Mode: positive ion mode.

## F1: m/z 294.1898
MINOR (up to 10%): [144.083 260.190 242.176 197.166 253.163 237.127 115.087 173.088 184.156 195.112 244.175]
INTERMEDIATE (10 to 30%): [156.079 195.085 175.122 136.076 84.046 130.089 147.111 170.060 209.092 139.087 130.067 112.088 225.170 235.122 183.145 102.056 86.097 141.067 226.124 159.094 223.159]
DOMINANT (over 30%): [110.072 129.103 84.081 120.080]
Small ions: 147.111 C6H15N2O2+, 139.087 C7H11N2O+, 129.103 C6H13N2O+, 120.080 C8H10N+, 115.087 C5H11N2O+, 86.097 C5H12N+, 84.081 C5H10N+. Possible markers: 120.080 (phenylalanine immonium), 84.081 (lysine or pipecolate immonium). No confident formula. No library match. Elutes at 3.8 min.

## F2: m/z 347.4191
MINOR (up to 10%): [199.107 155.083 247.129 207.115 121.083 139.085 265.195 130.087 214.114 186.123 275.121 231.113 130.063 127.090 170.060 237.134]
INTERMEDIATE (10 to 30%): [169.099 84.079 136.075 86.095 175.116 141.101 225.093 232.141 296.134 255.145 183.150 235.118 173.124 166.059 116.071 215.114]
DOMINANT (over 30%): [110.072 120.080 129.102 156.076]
Small ions: 129.102 C6H13N2O+, 120.080 C8H10N+, 116.071 C5H10NO2+, 86.095 C5H12N+, 84.079 C5H10N+. Possible markers: 120.080 (phenylalanine immonium), 86.095 (leucine or isoleucine immonium), 84.079 (lysine or pipecolate immonium). No confident formula. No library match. Elutes at 3.9 min.

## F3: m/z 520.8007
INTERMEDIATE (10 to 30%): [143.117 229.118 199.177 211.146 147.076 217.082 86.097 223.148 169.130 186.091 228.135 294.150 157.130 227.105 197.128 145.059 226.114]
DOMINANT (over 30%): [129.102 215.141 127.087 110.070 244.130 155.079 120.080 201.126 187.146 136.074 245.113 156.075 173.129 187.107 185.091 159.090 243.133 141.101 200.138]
Small ions: 127.087 C6H11N2O+, 120.080 C8H10N+, 86.097 C5H12N+. Possible markers: 120.080 (phenylalanine immonium), 86.097 (leucine or isoleucine immonium). No confident formula. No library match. Elutes at 3.9 min.

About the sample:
Sample origin: Mus musculus
Acquired on: maXis
This injection: health: healthy; treatment: gavage of Taurocholic acid; background: antibiotic treated (ampicillin, vancomycin, neomycin, metronidazole); material: duodenum; extract: methanol-water (7:3); method: C18 reverse phase, ESI positive, maXis Impact HD
Project: Antibiotic Mice All Tissue
